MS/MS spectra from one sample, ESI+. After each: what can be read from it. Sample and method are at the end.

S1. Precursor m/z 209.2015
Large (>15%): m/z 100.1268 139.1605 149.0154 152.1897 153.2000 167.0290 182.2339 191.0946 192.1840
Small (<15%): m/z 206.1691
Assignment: Composition C13H25N2+; not identified further. A better scan would help confirm this. It comes off at 29.9 min.

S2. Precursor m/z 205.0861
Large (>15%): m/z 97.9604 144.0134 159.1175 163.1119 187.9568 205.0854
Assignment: Best ion formula, uncertain: C12H13O3+. A better scan would help confirm this. It comes off at 29.9 min.

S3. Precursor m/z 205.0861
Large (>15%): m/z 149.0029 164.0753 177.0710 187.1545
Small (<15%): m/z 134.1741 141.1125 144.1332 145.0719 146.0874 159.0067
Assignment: Composition C12H13O3+; not identified further. A better scan would help confirm this. Much of the strong signal is not assigned to this ion. It comes off at 29.7 min.

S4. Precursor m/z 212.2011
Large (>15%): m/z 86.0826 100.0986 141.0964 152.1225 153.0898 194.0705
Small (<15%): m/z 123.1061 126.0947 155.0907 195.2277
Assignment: Best ion formula, uncertain: C13H26NO+. Much of the strong signal is not assigned to this ion. It comes off at 30.0 min.

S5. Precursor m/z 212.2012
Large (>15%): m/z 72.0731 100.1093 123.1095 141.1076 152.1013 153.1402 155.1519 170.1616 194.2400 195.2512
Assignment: Best ion formula, uncertain: C13H26NO+. Much of the strong signal is not assigned to this ion. It comes off at 30.6 min.

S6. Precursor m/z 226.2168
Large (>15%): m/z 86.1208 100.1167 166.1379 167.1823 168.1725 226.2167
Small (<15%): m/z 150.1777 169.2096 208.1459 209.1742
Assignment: Best ion formula, uncertain: C14H28NO+. A better scan would help confirm this. Much of the strong signal is not assigned to this ion. It comes off at 29.6 min.

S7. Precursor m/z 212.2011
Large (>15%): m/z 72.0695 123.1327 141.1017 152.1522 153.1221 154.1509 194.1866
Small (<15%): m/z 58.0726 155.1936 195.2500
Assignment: Best ion formula, uncertain: C13H26NO+. Much of the strong signal is not assigned to this ion. It comes off at 29.6 min.

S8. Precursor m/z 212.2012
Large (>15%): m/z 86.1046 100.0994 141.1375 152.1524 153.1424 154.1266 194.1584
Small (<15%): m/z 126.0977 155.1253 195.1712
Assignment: Best ion formula, uncertain: C13H26NO+. Much of the strong signal is not assigned to this ion. It comes off at 30.4 min.

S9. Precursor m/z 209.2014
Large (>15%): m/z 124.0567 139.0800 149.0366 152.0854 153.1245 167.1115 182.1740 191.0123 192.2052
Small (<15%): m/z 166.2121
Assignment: Likely siloxane background ion. A better scan would help confirm this. Estimated probability 0.93. It comes off at 30.6 min.

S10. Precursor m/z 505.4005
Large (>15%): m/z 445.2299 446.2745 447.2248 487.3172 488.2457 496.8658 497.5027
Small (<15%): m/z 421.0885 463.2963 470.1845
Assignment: Best ion formula, uncertain: C30H53N2O4+. A better scan would help confirm this. Much of the strong signal is not assigned to this ion. It comes off at 30.6 min.

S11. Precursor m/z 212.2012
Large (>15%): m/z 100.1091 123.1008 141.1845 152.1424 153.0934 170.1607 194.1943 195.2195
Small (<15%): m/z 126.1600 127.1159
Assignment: Best ion formula, uncertain: C13H26NO+. Much of the strong signal is not assigned to this ion. It comes off at 29.4 min.

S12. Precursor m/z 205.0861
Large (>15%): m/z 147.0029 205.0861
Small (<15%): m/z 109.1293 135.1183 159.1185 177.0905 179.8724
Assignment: Best ion formula, uncertain: C12H13O3+. A better scan would help confirm this. It comes off at 30.1 min.

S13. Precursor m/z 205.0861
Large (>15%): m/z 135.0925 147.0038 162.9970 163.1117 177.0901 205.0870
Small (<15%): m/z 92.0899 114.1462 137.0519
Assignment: Composition C12H13O3+; not identified further. A better scan would help confirm this. It comes off at 29.7 min.

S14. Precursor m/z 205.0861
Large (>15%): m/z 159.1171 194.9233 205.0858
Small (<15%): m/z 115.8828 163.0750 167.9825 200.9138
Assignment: Best ion formula, uncertain: C12H13O3+. A better scan would help confirm this. It comes off at 30.5 min.

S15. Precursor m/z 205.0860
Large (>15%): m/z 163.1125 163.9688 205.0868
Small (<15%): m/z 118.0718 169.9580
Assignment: Composition C12H13O3+; not identified further. A better scan would help confirm this. It comes off at 30.3 min.

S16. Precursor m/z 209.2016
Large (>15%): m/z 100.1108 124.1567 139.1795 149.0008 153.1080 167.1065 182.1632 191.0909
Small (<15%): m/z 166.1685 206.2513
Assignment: Best ion formula, uncertain: C13H25N2+. A better scan would help confirm this. It comes off at 29.5 min.

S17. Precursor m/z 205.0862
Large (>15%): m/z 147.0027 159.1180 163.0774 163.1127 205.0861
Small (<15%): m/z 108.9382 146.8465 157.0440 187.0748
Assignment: Best ion formula, uncertain: C12H13O3+. A better scan would help confirm this. It comes off at 29.5 min.

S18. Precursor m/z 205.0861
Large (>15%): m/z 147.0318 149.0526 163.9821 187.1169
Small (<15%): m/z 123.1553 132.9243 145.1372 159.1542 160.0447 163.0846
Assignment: Best ion formula, uncertain: C12H13O3+. A better scan would help confirm this. Much of the strong signal is not assigned to this ion. It comes off at 29.9 min.

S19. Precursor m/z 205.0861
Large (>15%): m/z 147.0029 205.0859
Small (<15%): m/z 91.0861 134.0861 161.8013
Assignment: Best ion formula, uncertain: C12H13O3+. A better scan would help confirm this. It comes off at 30.7 min.

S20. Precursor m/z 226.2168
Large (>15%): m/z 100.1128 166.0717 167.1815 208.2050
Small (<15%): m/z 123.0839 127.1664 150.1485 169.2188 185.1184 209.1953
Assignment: Best ion formula, uncertain: C14H28NO+. A better scan would help confirm this. It comes off at 30.5 min.

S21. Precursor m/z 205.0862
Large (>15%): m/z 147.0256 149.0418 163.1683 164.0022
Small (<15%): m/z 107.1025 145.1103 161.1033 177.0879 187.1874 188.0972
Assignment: Best ion formula, uncertain: C12H13O3+. A better scan would help confirm this. Much of the strong signal is not assigned to this ion. It comes off at 29.3 min.

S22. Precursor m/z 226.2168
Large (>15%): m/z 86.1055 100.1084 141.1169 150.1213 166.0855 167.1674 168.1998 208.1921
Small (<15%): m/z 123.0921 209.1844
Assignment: Best ion formula, uncertain: C14H28NO+. A better scan would help confirm this. Much of the strong signal is not assigned to this ion. It comes off at 30.0 min.

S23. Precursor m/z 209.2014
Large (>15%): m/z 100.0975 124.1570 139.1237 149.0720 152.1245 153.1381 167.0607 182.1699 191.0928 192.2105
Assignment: Likely siloxane background ion. A better scan would help confirm this. Estimated probability 0.88. It comes off at 30.2 min.

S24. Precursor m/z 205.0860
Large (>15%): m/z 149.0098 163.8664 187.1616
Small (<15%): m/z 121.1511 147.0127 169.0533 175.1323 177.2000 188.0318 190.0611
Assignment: Composition C12H13O3+; not identified further. A better scan would help confirm this. Much of the strong signal is not assigned to this ion. It comes off at 30.3 min.

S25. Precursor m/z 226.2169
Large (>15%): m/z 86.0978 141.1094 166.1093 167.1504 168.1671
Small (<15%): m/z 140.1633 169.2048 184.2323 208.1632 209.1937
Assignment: Best ion formula, uncertain: C14H28NO+. A better scan would help confirm this. It comes off at 30.3 min.

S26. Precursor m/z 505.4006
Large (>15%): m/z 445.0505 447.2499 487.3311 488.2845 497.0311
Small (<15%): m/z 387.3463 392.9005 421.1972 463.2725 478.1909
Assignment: Best ion formula, uncertain: C30H53N2O4+. A better scan would help confirm this. Much of the strong signal is not assigned to this ion. It comes off at 30.4 min.

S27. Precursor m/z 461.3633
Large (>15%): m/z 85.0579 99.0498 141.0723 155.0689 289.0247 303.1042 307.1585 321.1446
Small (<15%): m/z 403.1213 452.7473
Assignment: Best ion formula, uncertain: C29H49O4+. This ion alone may not settle the call. Much of the strong signal is not assigned to this ion. It comes off at 29.5 min.

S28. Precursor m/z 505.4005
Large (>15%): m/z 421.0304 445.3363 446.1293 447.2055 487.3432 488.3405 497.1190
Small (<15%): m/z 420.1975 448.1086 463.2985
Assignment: Best ion formula, uncertain: C30H53N2O4+. A better scan would help confirm this. It comes off at 29.8 min.

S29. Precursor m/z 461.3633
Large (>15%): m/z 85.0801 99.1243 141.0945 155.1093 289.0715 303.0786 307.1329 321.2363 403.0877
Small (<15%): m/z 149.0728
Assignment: Best ion formula, uncertain: C29H49O4+. This ion alone may not settle the call. Much of the strong signal is not assigned to this ion. It comes off at 29.9 min.

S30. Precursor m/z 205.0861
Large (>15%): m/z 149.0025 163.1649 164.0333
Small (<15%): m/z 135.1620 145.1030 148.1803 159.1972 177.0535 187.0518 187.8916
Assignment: Best ion formula, uncertain: C12H13O3+. A better scan would help confirm this. Much of the strong signal is not assigned to this ion. It comes off at 30.5 min.

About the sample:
MS platform: LTQ Velos ETD
Study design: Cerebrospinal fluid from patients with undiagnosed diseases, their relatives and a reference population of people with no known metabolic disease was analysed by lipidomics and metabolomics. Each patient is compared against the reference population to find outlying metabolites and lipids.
This injection: run type: blank; method: LC-MS/MS lipidomics, positive mode
Data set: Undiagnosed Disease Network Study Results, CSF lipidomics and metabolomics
